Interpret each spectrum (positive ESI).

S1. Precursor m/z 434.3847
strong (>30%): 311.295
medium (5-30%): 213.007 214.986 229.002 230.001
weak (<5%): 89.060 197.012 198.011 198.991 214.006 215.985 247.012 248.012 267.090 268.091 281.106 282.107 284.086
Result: Likely formula C24H48O5 ([M+NH4]+, ion C24H52NO5+). Some main peaks are unassigned, so the spectrum may be mixed. Observed at 1076 s.

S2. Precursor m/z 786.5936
strong (>30%): 311.295 [C20H39O2+]
medium (5-30%): 89.060 [C4H9O2+] 133.086 [C6H13O3+] 227.201 [C14H27O2+]
weak (<5%): 57.071 71.086 87.045 177.112
Result: Tentatively CCCCCCCCCCCCCCCCCC(=O)OCCOCCOCCOCCOCCOCCOCCOCCOCCOCCOCCO or a related isomer (C40H80O13, [M+NH4]+). Likely class: Fatty Acyls. Confidence 0.67. Observed at 1070 s.
Structure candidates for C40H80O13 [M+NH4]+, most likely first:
  CCCCCCCCCCCCCCCCCC(=O)OCCOCCOCCOCCOCCOCCOCCOCCOCCOCCOCCO: 0.67
  something else: 0.33

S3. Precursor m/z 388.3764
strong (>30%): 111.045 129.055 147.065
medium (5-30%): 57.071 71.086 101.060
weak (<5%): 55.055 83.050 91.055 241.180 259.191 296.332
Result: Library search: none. No formula scored well. Small ions: 129.055 C6H9O3+, 111.045 C6H7O2+, 101.060 C5H9O2+, 71.086 C5H11+. Observed at 1071 s.

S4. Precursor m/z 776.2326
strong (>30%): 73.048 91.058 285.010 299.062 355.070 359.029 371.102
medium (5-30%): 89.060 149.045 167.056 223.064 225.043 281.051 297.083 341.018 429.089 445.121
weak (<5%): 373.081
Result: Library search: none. No formula scored well. Small ions: 149.045 C5H9O5+, 89.060 C4H9O2+. Observed at 1074 s.

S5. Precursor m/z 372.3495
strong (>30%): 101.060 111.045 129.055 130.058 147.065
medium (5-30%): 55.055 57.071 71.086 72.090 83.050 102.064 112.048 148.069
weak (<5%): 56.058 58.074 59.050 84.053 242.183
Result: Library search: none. No formula scored well. Small ions: 129.055 C6H9O3+, 111.045 C6H7O2+, 101.060 C5H9O2+, 83.050 C5H7O+, 71.086 C5H11+, 57.071 C4H9+, 55.055 C4H7+. Observed at 1071 s.

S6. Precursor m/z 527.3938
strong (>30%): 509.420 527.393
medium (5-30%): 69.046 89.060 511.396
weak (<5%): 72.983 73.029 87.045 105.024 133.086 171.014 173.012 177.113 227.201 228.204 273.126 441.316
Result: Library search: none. No formula scored well. Small ions: 89.060 C4H9O2+, 69.046 C3H5N2+. Observed at 1077 s.

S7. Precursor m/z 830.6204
strong (>30%): 311.295 [C20H39O2+]
medium (5-30%): 89.060 [C4H9O2+] 133.086 [C6H13O3+] 177.113 [C8H17O4+] 227.201 [C14H27O2+]
weak (<5%): 71.086 87.045 199.170
Result: [M+NH4]+ of C42H84O14; probably CCCCCCCCCCCCCCCCCC(=O)OCCOCCOCCOCCOCCOCCOCCOCCOCCOCCOCCOCCO or a near isomer. Likely class: Fatty Acyls. Confidence 0.72. Observed at 1069 s.
Structure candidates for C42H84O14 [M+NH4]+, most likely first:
  CCCCCCCCCCCCCCCCCC(=O)OCCOCCOCCOCCOCCOCCOCCOCCOCCOCCOCCOCCO: 0.72
  something else: 0.28

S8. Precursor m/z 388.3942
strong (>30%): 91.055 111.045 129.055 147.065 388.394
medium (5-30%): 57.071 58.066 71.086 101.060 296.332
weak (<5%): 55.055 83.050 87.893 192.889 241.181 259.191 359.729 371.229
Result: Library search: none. No formula scored well. Small ions: 129.055 C6H9O3+, 111.045 C6H7O2+, 101.060 C5H9O2+, 91.055 C7H7+, 71.086 C5H11+, 58.066 C3H8N+. Observed at 1079 s.

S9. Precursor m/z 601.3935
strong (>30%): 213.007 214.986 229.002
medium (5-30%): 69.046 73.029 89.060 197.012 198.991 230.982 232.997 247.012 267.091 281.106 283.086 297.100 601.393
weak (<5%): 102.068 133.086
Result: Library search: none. No formula scored well. Small ions: 89.060 C4H9O2+, 73.029 C3H5O2+, 69.046 C3H5N2+. Observed at 1078 s.

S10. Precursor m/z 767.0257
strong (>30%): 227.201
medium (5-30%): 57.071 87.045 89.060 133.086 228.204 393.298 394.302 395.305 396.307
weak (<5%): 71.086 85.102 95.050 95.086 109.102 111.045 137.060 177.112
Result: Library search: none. No formula scored well. Small ions: 133.086 C6H13O3+, 89.060 C4H9O2+, 87.045 C4H7O2+, 57.071 C4H9+. Observed at 1070 s.

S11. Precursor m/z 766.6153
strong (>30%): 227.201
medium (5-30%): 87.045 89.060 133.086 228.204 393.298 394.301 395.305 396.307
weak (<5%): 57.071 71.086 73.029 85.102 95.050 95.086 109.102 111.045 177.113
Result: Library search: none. No formula scored well. Small ions: 133.086 C6H13O3+, 89.060 C4H9O2+, 87.045 C4H7O2+. Observed at 1069 s.

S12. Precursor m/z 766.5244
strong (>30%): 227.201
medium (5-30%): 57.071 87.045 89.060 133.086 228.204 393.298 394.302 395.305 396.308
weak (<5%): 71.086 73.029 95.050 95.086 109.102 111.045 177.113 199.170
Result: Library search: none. No formula scored well. Small ions: 133.086 C6H13O3+, 89.060 C4H9O2+, 87.045 C4H7O2+. Observed at 1070 s.

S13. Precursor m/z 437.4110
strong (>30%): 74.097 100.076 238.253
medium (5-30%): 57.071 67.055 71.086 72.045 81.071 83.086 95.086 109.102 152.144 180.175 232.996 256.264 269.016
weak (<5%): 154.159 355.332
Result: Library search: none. Candidate ion formulas, none certain: C27H53N2O2+, score 0.70. If C27H53N2O2+: peaks explained: 256.264 C16H34NO+, 238.253 C16H32N+, 180.175 C12H22N+, 154.159 C10H20N+, 152.144 C10H18N+, 109.102 C8H13+, 100.076 C5H10NO+, 95.086 C7H11+, 83.086 C6H11+, 81.071 C6H9+, 74.097 C4H12N+, 72.045 C3H6NO+, 71.086 C5H11+, 67.055 C5H7+, 57.071 C4H9+. Observed at 1080 s.

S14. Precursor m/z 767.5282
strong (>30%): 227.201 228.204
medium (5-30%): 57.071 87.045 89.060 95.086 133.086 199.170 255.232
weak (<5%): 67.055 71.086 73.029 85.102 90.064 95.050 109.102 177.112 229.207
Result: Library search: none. No formula scored well. Small ions: 133.086 C6H13O3+, 95.086 C7H11+, 89.060 C4H9O2+, 87.045 C4H7O2+, 57.071 C4H9+. Observed at 1072 s.

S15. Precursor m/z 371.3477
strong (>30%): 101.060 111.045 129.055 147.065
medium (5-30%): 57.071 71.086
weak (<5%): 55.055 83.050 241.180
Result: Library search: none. No formula scored well. Small ions: 129.055 C6H9O3+, 111.045 C6H7O2+, 101.060 C5H9O2+, 71.086 C5H11+, 57.071 C4H9+. Observed at 1071 s.

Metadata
Acquired on: Q Exactive
Study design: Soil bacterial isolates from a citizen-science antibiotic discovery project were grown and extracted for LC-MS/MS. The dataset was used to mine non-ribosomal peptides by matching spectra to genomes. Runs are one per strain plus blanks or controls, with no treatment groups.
Run type: blank
Title: Tiny Earth JGI strains Batch 1
Repository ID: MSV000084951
